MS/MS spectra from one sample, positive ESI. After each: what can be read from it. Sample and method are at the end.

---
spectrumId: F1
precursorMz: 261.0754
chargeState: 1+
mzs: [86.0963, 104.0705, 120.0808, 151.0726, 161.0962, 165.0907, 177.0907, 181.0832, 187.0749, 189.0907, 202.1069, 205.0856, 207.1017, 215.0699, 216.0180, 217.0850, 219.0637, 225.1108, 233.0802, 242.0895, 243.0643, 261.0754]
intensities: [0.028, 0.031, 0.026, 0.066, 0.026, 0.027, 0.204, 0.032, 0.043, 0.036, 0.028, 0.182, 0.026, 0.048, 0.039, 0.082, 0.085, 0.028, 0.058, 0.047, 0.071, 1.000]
Neutral losses: H2O to 243.0643, CO to 233.0802, CO2 to 217.0850, CH2O2 to 215.0699. By mass alone: 104.0705 C4H10NO2+, 86.0963 C5H12N+. No formula scored well. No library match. tR 154 s.

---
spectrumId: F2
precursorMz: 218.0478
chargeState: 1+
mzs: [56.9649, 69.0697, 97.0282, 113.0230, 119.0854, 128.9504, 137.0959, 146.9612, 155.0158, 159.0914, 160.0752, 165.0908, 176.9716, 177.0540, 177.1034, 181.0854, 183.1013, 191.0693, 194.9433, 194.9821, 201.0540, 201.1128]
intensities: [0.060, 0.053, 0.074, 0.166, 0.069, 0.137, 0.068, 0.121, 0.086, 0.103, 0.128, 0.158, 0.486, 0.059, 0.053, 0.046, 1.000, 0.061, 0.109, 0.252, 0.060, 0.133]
By mass alone: 113.0230 C5H5O3+, 97.0282 C5H5O2+, 69.0697 C5H9+. No formula scored well. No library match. tR 154 s.

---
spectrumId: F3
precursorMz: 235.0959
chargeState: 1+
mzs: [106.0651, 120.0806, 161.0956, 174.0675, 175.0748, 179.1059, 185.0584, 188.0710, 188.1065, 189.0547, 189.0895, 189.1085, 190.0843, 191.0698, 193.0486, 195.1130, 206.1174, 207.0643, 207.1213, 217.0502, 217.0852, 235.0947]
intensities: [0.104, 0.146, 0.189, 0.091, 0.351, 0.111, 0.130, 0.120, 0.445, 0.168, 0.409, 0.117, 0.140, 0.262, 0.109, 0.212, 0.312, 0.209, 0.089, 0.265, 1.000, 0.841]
Neutral losses: H2O to 217.0852, C2H4 to 207.0643, CH2O2 to 189.0895, C2H4O2 to 175.0748. By mass alone: 106.0651 C7H8N+. No formula scored well. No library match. tR 155 s.

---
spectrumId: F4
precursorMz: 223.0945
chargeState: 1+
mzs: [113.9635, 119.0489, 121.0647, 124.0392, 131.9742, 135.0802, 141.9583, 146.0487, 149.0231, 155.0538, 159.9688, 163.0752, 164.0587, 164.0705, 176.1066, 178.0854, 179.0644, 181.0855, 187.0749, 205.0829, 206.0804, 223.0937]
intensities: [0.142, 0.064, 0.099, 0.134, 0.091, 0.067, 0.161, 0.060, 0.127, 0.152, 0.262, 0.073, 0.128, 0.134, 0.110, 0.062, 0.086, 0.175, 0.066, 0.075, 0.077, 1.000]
Neutral losses: H2O to 205.0829. By mass alone: 135.0802 C9H11O+, 121.0647 C8H9O+. No formula scored well. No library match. tR 154 s.

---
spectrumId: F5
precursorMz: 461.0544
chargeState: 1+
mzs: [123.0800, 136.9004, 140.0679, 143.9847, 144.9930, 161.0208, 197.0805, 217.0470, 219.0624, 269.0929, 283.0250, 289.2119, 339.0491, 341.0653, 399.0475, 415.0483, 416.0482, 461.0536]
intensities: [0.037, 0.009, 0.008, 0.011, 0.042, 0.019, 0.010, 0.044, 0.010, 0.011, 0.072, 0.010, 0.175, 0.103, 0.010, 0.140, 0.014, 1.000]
Neutral losses: CH2O2 to 415.0483. By mass alone: 123.0800 C8H11O+. No formula scored well. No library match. tR 154 s.

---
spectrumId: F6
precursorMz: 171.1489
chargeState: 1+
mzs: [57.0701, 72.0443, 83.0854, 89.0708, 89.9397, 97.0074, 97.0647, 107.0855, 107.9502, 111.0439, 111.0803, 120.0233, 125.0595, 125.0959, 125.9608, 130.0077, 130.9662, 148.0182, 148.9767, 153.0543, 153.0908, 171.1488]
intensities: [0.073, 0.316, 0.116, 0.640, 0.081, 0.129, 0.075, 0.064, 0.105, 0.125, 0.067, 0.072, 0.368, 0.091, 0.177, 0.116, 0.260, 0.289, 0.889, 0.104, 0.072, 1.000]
Ion formula probably C9H19N2O+. Some main peaks are unassigned, so the spectrum may be mixed. tR 153 s.

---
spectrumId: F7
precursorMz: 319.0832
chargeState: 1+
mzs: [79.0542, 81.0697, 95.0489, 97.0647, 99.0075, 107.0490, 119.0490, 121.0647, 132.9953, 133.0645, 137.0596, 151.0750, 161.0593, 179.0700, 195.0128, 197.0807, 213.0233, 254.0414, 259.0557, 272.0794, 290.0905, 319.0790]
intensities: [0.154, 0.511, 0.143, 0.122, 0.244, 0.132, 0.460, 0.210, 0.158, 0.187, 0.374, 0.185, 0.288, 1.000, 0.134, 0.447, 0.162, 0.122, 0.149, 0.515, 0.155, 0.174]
label: ["C6H7+", "C6H9+", "C6H7O+", "C6H9O+", "C4H3O3+", "C7H7O+", "C8H7O+", "C8H9O+ (C5H10O6S lost)", "C4H5O3S+ (C9H14O4 lost)", "C9H9O+ (C4H10O6S lost)", "C8H9O2+ (C5H10O5S lost)", "C9H11O2+ (C4H8O5S lost)", "C10H9O2+ (C3H10O5S lost)", "C10H11O3+ (C3H8O4S lost)", null, "C10H13O4+ (C3H6O3S lost)", null, null, null, null, null, null]
Ion formula probably C13H19O7S+. Another ion of the same compound would help confirm this. (p = 0.59). tR 155 s.

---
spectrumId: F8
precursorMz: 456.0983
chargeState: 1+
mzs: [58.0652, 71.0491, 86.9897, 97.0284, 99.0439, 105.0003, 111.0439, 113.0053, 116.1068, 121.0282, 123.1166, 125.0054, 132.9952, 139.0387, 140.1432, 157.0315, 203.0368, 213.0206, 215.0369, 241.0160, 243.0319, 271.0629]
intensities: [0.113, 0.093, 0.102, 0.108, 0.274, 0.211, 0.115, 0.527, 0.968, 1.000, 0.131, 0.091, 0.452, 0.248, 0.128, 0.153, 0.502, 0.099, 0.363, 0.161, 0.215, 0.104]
By mass alone: 140.1432 C9H18N+, 139.0387 C7H7O3+, 123.1166 C9H15+, 116.1068 C6H14NO+, 111.0439 C6H7O2+, 99.0439 C5H7O2+, 97.0284 C5H5O2+, 71.0491 C4H7O+, 58.0652 C3H8N+. Candidate ion formulas, none certain: C19H23ClN3O6S+ (score 0.38, explains 100%). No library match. tR 152 s.

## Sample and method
Sample origin: Alternaria
Instrument: Q Exactive
Study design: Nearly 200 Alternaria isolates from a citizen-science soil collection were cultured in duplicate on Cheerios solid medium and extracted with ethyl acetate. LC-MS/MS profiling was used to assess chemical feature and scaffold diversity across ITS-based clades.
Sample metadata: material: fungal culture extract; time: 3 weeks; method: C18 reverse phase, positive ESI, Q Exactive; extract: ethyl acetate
Dataset: Chemical and Genetic Fungal Diversity
